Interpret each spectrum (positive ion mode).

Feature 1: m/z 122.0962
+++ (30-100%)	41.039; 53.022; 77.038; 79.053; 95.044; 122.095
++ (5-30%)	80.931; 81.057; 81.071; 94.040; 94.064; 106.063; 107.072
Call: Ion C8H12N+, likely [M+H]+ of C8H11N; structure open.

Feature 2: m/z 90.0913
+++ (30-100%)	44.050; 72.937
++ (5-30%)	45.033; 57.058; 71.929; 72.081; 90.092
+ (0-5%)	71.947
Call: Ion C4H12NO+, likely [M+H]+ of C4H11NO; structure open. This spectrum alone may not be enough to confirm it.
Fragment ions: 90.092 C4H12NO+ (precursor) | 72.081 C4H10N+ loss of H2O | 45.033 C2H5O+ loss of C2H7N | 44.050 C2H6N+ loss of C2H6O
Possible structures for C4H11NO [M+H]+ (probability): 2-(ethylamino)ethanol, CCNCCO, p=0.25 | Dimethylethanolamine, CN(C)CCO, p=0.14 | not listed, p=0.61

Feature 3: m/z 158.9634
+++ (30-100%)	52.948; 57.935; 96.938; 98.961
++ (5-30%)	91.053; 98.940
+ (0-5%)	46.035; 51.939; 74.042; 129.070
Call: Reads as inorganic or metal-containing ion.

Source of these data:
Organism or sample type: Homo sapiens
Mass spectrometer: 6545 Q-TOF LC/MS
Title: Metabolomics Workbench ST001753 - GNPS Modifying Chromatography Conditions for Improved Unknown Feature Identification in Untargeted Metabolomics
